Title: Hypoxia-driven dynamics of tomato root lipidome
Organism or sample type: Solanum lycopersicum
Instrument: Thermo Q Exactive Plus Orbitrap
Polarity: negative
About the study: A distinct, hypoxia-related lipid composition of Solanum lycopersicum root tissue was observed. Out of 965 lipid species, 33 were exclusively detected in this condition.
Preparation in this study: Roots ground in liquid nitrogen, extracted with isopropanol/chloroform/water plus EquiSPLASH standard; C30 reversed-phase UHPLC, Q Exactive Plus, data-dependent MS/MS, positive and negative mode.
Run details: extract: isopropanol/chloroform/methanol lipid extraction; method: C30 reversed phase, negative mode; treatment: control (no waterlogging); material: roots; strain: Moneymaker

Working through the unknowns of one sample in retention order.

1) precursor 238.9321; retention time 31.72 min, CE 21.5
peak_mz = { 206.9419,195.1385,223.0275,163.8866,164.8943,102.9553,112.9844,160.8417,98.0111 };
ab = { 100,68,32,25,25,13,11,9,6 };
Likely inorganic or metal-containing ion. Estimated probability 0.80. The spectrum may be mixed.

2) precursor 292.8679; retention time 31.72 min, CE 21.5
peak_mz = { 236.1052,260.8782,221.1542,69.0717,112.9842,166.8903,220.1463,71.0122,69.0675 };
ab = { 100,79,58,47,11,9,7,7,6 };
Likely inorganic or metal-containing ion. A better scan would help confirm this. Estimated probability 0.78. The spectrum may be mixed.

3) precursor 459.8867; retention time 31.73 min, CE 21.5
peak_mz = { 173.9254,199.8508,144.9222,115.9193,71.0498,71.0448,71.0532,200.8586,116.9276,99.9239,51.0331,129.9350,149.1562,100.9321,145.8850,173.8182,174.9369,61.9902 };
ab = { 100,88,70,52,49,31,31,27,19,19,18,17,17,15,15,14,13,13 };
Likely inorganic or metal-containing ion. Estimated probability 0.80.

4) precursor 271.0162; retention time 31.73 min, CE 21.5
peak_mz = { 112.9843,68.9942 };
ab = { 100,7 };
Likely inorganic or metal-containing ion. Estimated probability 0.65.

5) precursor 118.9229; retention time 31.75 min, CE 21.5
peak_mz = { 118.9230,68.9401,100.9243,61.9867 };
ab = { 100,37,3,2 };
Likely inorganic or metal-containing ion. Estimated probability 0.80. The spectrum may be mixed.

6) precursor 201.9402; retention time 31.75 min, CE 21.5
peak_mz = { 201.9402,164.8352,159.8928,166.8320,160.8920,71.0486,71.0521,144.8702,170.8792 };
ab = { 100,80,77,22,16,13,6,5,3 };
Likely inorganic or metal-containing ion. Estimated probability 0.80. The spectrum may be mixed.

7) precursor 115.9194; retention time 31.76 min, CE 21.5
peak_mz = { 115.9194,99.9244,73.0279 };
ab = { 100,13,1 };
Likely inorganic or metal-containing ion. A better scan would help confirm this. Estimated probability 0.78.

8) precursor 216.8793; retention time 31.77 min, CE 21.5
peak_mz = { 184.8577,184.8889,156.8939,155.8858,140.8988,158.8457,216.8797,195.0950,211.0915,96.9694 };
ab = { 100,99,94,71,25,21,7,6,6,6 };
Likely inorganic or metal-containing ion. Estimated probability 0.80.
